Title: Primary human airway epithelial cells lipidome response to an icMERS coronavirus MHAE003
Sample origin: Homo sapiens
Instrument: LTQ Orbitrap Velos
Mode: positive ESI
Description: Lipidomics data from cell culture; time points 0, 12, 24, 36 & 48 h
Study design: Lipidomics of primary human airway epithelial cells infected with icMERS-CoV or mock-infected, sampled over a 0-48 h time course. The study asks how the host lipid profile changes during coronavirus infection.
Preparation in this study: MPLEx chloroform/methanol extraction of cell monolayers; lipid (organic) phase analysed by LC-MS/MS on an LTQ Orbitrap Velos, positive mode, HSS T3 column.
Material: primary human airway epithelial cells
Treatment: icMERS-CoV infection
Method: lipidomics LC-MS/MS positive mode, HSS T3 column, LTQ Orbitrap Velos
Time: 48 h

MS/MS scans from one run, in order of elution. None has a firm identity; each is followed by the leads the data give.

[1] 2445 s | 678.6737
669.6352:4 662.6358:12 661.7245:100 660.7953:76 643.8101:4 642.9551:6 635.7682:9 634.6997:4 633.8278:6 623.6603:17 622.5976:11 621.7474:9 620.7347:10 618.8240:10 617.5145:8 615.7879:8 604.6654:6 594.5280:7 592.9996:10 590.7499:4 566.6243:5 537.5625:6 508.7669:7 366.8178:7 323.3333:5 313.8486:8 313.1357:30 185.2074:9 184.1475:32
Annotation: Ion formula probably C44H88NO3+. A better scan would help confirm this. Some main peaks are unassigned, so the spectrum may be mixed.

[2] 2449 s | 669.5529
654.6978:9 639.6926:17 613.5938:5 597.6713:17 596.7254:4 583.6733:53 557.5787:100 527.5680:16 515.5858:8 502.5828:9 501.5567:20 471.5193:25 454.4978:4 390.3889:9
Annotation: Likely inorganic or metal-containing ion. A better scan would help confirm this.

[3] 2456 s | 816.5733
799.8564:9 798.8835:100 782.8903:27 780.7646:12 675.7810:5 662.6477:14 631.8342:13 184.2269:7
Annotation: Ion formula probably C44H83NO10P+. A better scan would help confirm this. Some main peaks are unassigned, so the spectrum may be mixed.

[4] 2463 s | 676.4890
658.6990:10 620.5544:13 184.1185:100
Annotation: Composition C36H71NO8P+; not identified further. A better scan would help confirm this. Some main peaks are unassigned, so the spectrum may be mixed.

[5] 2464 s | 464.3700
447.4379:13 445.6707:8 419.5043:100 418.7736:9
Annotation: Ion formula probably C28H50NO4+. A better scan would help confirm this. Some main peaks are unassigned, so the spectrum may be mixed.

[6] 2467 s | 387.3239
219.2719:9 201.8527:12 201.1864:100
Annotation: Ranked ion formulas (unconfirmed): C26H43O2+ (score 0.58, explains 52%).

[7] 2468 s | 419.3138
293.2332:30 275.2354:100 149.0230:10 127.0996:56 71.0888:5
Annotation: [M+H]+ of C26H42O4; a weak lead is Diisononyl phthalate, CC(C)CCCCCCOC(=O)c1ccccc1C(=O)OCCCCCCC(C)C or something close to it. Class: Benzene and substituted derivatives. A better scan would help confirm this.
Candidates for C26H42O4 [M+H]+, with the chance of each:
  0.58 Diisononyl phthalate, CC(C)CCCCCCOC(=O)c1ccccc1C(=O)OCCCCCCC(C)C
  0.03 Octyl decyl phthalate, CCCCCCCCCCOC(=O)c1ccccc1C(=O)OCCCCCCCC
  0.03 Dinonyl phthalate, CCCCCCCCCOC(=O)c1ccccc1C(=O)OCCCCCCCCC
  0.36 other
Peak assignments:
  149.0230 = C8H5O3+
  275.2354 = C19H31O+

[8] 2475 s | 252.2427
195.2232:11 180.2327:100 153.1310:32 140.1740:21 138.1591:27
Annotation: Composition C15H30N3+; not identified further. A better scan would help confirm this. Some main peaks are unassigned, so the spectrum may be mixed.

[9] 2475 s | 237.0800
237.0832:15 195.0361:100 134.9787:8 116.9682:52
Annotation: Probably not a sample metabolite as such: calcium adduct ion, CaC8H21O3S+.

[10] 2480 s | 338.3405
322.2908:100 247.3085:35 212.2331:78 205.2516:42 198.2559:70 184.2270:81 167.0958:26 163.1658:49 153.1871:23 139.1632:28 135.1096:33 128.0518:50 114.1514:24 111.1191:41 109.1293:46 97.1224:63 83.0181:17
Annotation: Composition C22H44NO+; not identified further. A better scan would help confirm this. Some main peaks are unassigned, so the spectrum may be mixed.

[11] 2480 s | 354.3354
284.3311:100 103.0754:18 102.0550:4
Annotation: C22H44NO2+; most likely C22H43NO2 as [M+H]+. No structure assigned.
Peak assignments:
  102.0550 = C4H8NO2+
  103.0754 = C5H11O2+
  284.3311 = C19H42N+ (C3H2O2 lost)

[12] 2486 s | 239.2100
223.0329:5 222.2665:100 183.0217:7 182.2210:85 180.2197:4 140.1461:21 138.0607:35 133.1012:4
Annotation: Composition C14H27N2O+; not identified further. A better scan would help confirm this. Some main peaks are unassigned, so the spectrum may be mixed.

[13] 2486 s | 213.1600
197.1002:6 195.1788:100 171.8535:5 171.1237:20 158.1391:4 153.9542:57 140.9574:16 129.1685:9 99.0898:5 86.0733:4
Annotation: Composition C11H21N2O2+; not identified further. A better scan would help confirm this. Some main peaks are unassigned, so the spectrum may be mixed.

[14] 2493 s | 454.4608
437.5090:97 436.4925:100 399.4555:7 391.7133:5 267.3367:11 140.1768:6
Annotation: Ion formula probably C29H60NO2+. This ion alone may not settle the call. Some main peaks are unassigned, so the spectrum may be mixed.

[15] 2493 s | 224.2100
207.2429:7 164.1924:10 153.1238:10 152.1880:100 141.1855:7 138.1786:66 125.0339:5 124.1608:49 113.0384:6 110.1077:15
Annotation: Composition C13H26N3+; not identified further. A better scan would help confirm this. Some main peaks are unassigned, so the spectrum may be mixed.

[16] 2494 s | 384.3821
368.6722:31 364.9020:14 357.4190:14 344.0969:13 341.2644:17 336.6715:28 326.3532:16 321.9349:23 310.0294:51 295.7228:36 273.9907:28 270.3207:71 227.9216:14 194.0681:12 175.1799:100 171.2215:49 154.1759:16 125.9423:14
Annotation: Ion formula probably C24H50NO2+. A better scan would help confirm this. Some main peaks are unassigned, so the spectrum may be mixed.
